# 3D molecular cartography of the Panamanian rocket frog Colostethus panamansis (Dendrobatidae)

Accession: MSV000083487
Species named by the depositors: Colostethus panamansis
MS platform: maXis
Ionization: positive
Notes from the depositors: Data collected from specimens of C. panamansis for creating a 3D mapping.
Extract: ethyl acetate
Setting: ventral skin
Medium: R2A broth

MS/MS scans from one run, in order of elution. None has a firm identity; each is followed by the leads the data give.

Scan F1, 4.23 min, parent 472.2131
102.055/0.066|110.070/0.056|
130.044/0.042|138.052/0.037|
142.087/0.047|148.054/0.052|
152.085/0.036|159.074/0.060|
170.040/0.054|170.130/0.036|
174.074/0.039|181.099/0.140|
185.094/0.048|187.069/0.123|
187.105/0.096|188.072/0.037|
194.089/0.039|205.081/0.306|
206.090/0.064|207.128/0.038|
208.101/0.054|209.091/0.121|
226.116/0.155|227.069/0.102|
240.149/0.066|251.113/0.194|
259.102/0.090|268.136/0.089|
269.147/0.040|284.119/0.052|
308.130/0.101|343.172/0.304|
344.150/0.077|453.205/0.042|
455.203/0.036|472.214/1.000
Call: Mass differences fit C5H7NO3 to 343.172. Small ions: 102.055 C4H8NO2+.

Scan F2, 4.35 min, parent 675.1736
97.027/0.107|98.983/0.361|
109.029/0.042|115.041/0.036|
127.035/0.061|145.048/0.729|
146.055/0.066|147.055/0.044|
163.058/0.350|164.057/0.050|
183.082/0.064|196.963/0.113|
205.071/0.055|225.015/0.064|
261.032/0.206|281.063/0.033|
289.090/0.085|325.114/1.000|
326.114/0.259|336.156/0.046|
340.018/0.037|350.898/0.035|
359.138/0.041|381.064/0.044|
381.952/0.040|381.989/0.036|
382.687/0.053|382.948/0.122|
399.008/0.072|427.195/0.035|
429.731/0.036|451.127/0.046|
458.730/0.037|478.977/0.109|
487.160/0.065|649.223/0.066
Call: Formula candidates: C22H36N4O18P+ (94% of fragment height).

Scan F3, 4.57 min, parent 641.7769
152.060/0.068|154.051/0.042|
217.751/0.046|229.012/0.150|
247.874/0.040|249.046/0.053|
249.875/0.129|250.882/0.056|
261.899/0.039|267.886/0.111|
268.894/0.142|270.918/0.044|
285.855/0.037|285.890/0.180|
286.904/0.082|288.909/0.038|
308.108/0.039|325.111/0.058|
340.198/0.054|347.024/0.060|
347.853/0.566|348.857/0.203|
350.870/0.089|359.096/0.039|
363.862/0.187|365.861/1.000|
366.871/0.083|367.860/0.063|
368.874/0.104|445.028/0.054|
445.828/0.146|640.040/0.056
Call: Reads as inorganic or metal-containing ion. This scan alone may not settle the call. Estimated probability 0.75.

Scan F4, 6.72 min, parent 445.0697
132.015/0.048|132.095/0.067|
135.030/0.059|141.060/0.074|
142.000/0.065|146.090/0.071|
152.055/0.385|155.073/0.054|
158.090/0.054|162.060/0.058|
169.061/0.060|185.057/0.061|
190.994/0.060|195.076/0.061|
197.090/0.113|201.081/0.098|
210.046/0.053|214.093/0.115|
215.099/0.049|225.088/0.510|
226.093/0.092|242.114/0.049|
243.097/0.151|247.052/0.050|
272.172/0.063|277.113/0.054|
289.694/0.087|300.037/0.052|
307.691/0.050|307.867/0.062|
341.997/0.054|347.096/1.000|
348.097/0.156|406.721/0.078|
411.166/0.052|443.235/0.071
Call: Mass differences fit H3PO4 to 347.096.

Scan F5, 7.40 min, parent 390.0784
121.063/0.048 [C8H9O+]|122.056/0.035|
125.047/0.327|126.055/0.032|
127.047/0.032|130.084/0.036|
134.057/0.030|136.077/0.054 [C8H10NO+]|
148.076/0.179 [C9H10NO+]|149.071/0.033|
150.061/0.095|156.007/0.036|
164.069/0.139 [C9H10NO2+]|176.067/0.047|
179.116/0.037|182.044/0.042 [C8H8NO4+]|
187.113/0.033|192.065/1.000 [C10H10NO3+]|
192.120/0.034|193.063/0.082 [C7H14O4P+]|
194.082/0.051 [C10H12NO3+]|196.057/0.031|
210.074/0.111 [C10H12NO4+]|219.010/0.035|
220.058/0.066 [C4H15NO7P+]|224.175/0.034|
228.061/0.035|238.072/0.626|
239.084/0.036|256.087/0.096|
257.070/0.036|258.082/0.041 [C7H16NO9+]|
326.063/0.034|353.950/0.038|
354.056/0.139 [C11H17NO10P+ (2 H2O lost)]|372.089/0.053
Call: C11H21NO12P+; most likely C11H20NO12P as [M+H]+. No structure assigned. Estimated probability 0.89.
Candidates for C11H20NO12P [M+H]+, with the chance of each: 0.12 O=C(O)CCC(NCC(=O)C(O)C(O)C(O)COP(=O)(O)O)C(=O)O (in silico); 0.88 something else

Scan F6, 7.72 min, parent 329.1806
127.087/1.000 [C6H11N2O+]|145.068/0.085|
155.082/0.623 [C7H11N2O2+]|156.068/0.060|
169.135/0.119 [C9H17N2O+]|193.101/0.047|
197.130/0.132 [C10H17N2O2+]|226.155/0.076 [C11H20N3O2+]|
240.994/0.047|272.153/0.093|
285.113/0.054|293.181/0.053|
317.173/0.056
Call: C14H25N4O5+; most likely C14H24N4O5 as [M+H]+. No structure assigned. Likely class: Polypeptides. Estimated probability 0.89.
Candidates for C14H24N4O5 [M+H]+, with the chance of each: 0.17 CC(C)C(NC(=O)C1CCCN1C(=O)CN)C(=O)NCC(=O)O (in silico); 0.83 something else

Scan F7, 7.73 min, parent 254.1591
99.065/0.043|99.089/0.085|
124.079/0.038|125.075/0.257|
129.102/0.039|134.092/0.061 [C4H12N3O2+]|
156.089/0.039|167.116/0.238|
169.134/0.146 [C9H17N2O+ (C2H3N3O lost)]|170.133/0.038|
194.128/0.038|195.113/1.000 [C10H15N2O2+ (CH5N3 lost)]|
196.117/0.050|197.126/0.494|
206.147/0.048|254.159/0.212 [C11H20N5O2+ precursor]
Call: [M+H]+ of C11H19N5O2; a weak lead is Verpacamide A, NC(N)=NCCCC1NC(=O)C2CCCN2C1=O or something close to it. Estimated probability 0.61.
Candidates for C11H19N5O2 [M+H]+, with the chance of each: 0.61 Verpacamide A, NC(N)=NCCCC1NC(=O)C2CCCN2C1=O; 0.39 something else

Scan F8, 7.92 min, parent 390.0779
102.057/0.035|108.047/0.030|
109.029/0.105 [C6H5O2+]|110.056/0.076|
125.045/0.245 [C3H9O5+]|126.018/0.035|
126.049/0.049|130.046/0.031|
136.075/0.072 [C8H10NO+]|147.065/0.037|
148.078/0.065|150.054/0.038|
164.071/0.127 [C9H10NO2+]|165.064/0.039|
168.065/0.068 [C8H10NO3+]|174.054/0.055|
176.066/0.074|182.077/0.033|
192.066/1.000 [C10H10NO3+]|193.067/0.092|
196.088/0.031|199.079/0.035|
210.074/0.056|220.060/0.043 [C4H15NO7P+]|
221.068/0.049 [C8H13O7+]|228.085/0.031|
238.070/0.433|239.071/0.055|
240.073/0.036|245.062/0.033|
247.052/0.035|256.081/0.150|
326.061/0.120|354.048/0.044|
372.057/0.044|372.089/0.055
Call: C11H21NO12P+; most likely C11H20NO12P as [M+H]+. No structure assigned. Estimated probability 0.87.
Candidates for C11H20NO12P [M+H]+, with the chance of each: 0.12 O=C(O)CCC(NCC(=O)C(O)C(O)C(O)COP(=O)(O)O)C(=O)O (in silico); 0.88 something else

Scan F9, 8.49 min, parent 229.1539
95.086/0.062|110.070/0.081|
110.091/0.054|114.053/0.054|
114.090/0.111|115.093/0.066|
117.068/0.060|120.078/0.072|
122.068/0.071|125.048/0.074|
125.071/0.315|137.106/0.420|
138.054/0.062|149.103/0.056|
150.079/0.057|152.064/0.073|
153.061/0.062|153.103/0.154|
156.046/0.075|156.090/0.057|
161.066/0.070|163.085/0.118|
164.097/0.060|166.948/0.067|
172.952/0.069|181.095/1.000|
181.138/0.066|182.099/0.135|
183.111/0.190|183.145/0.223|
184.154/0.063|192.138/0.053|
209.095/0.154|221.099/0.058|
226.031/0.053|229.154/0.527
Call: Mass differences fit C2H6O to 183.111. Small ions: 95.086 C7H11+. Formula candidates: C11H21N2O3+ (59% of fragment height).

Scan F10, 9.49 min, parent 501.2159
102.056/0.425 [C4H8NO2+]|120.079/0.130 [C8H10N+]|
127.085/0.034|129.068/0.052 [C5H9N2O2+]|
130.051/0.260 [C5H8NO3+]|136.058/0.038|
136.079/0.036|141.066/0.055 [C6H9N2O2+]|
148.059/0.173|149.067/0.037|
155.081/0.054 [C7H11N2O2+]|165.059/0.040|
167.086/0.065 [C13H11+]|180.101/0.038|
195.076/0.093 [C9H11N2O3+]|197.088/0.038|
197.126/1.000 [C5H17N4O4+]|198.132/0.112|
201.123/0.033|206.063/0.034|
213.088/0.072 [C9H13N2O4+]|225.124/0.120 [C11H17N2O3+]|
226.128/0.045|231.098/0.067 [C9H15N2O5+]|
241.081/0.528 [C10H13N2O5+]|243.080/0.045|
247.109/0.041|259.093/0.386 [C10H15N2O6+]|
260.092/0.068 [C14H14NO4+]|277.103/0.072 [C10H17N2O7+]|
294.148/0.039|309.139/0.034|
312.151/0.036|347.188/0.041|
437.200/0.040|457.197/0.045 [C19H29N4O9+ (C2H4O lost)]
Call: C21H33N4O10+; most likely C21H32N4O10 as [M+H]+. No structure assigned. Likely class: Polypeptides. Estimated probability 0.86.
Candidates for C21H32N4O10 [M+H]+, with the chance of each: 0.08 CC(C)CC(NC(=O)C1CCC(=O)N1)C(=O)NC(CCC(=O)O)C(=O)NC(CCC(=O)O)C(=O)O (in silico); 0.07 CCC(C)C(NC(=O)C1CCC(=O)N1)C(=O)NC(CCC(=O)O)C(=O)NC(CCC(=O)O)C(=O)O (in silico); 0.85 something else

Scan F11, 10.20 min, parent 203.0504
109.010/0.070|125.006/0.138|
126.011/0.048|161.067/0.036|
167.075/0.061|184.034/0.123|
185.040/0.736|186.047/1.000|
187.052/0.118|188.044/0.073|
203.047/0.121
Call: [M+H]+ of C12H10OS; best candidate, uncertain: Diphenylsulfoxide, [O-][S+](c1ccccc1)c1ccccc1.

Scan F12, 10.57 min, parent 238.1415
109.065/0.073 [C7H9O+]|121.089/0.031|
123.044/0.046 [C7H7O2+]|136.110/0.206|
146.061/0.033|148.076/0.086 [C9H10NO+ (C4H10O2 lost)]|
150.129/0.085 [C10H16N+ (C3H4O3 lost)]|178.123/1.000 [C11H16NO+ (C2H4O2 lost)]|
179.125/0.244|222.006/0.043|
238.144/0.102 [C13H20NO3+ precursor]
Call: C13H20NO3+; most likely C13H19NO3 as [M+H]+. No structure assigned. This scan alone may not settle the call. Estimated probability 0.80.

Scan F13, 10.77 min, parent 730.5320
109.106/0.044|121.099/0.054|
127.040/0.043 [C6H7O3+]|135.115/0.117 [C10H15+]|
136.061/0.062 [C4H10NO4+]|137.128/0.056|
164.915/0.040|169.138/0.043|
173.098/0.047 [C12H13O+]|196.963/0.044|
213.017/0.042|217.009/0.043 [C4H10O8P+]|
221.125/0.040|252.241/0.039|
265.243/0.064|279.152/0.069|
284.172/0.046|286.001/0.056|
289.137/0.041|294.274/0.069|
308.303/0.043|321.280/0.046 [C21H37O2+]|
325.268/0.070|330.053/0.052|
331.161/0.039|369.150/0.074|
388.207/0.043|392.159/0.044|
404.133/0.138|414.119/0.053|
448.240/0.041|539.278/0.040|
589.423/0.041 [C32H62O7P+]|589.515/1.000 [C38H69O4+]|
590.526/0.383 [C34H73NO4P+]|591.534/0.062 [C38H71O4+]
Call: Tentative composition C40H77NO8P+.

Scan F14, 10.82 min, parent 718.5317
98.105/0.043|120.097/0.039|
121.098/0.075|136.063/0.135|
163.152/0.039|171.092/0.049|
193.081/0.044|224.076/0.042|
229.083/0.054 [C7H18O6P+]|238.038/0.040|
239.235/0.044 [C16H31O+]|244.101/0.040|
265.258/0.071|288.086/0.047|
288.985/0.041|290.130/0.040|
301.077/0.044|308.287/0.051|
311.243/0.042|330.054/0.090|
339.293/0.052|366.250/0.052|
369.059/0.040|382.667/0.041|
394.155/0.046|406.195/0.040 [C18H33NO7P+]|
415.131/0.043|422.045/0.046|
447.196/0.063|563.503/0.061 [C36H67O4+]|
575.501/0.274|576.501/0.112 [C36H66NO4+]|
577.519/1.000 [C37H69O4+]|578.528/0.323 [C33H73NO4P+]|
579.539/0.096 [C37H71O4+]|674.345/0.039
Call: Probably PE 34:1, C39H76NO8P, as [M+H]+. Estimated probability 0.75.

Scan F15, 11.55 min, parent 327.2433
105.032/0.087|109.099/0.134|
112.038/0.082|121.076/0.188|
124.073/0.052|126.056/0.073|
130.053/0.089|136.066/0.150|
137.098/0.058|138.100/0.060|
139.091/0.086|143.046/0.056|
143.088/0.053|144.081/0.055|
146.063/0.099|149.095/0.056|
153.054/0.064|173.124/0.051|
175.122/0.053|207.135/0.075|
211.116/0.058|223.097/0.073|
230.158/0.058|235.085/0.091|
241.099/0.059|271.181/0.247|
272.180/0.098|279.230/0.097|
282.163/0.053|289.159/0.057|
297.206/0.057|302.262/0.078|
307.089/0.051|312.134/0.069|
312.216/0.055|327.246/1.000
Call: Mass differences fit C4H8 to 271.181.

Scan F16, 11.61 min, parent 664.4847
124.120/0.034|133.094/0.032|
171.045/0.039|172.056/0.038|
173.095/0.034|177.114/0.032|
180.178/0.034|199.121/0.037|
211.206/0.090 [C14H27O+]|212.207/0.097|
239.145/0.036|251.151/0.031|
254.241/0.085|273.128/0.036|
274.121/0.034|282.272/0.031|
285.237/0.038|299.176/0.032|
307.110/0.034|313.275/0.071 [C19H37O3+]|
324.149/0.033|336.106/0.034|
348.078/0.036|362.284/0.054|
369.188/0.044|380.138/0.032|
396.256/0.033|448.195/0.036|
448.222/0.034|462.175/0.033|
523.474/1.000 [C33H63O4+]|524.477/0.295|
525.481/0.113|547.307/0.031|
622.031/0.079|647.622/0.031
Call: Tentative composition C35H71NO8P+. Estimated probability 0.58.
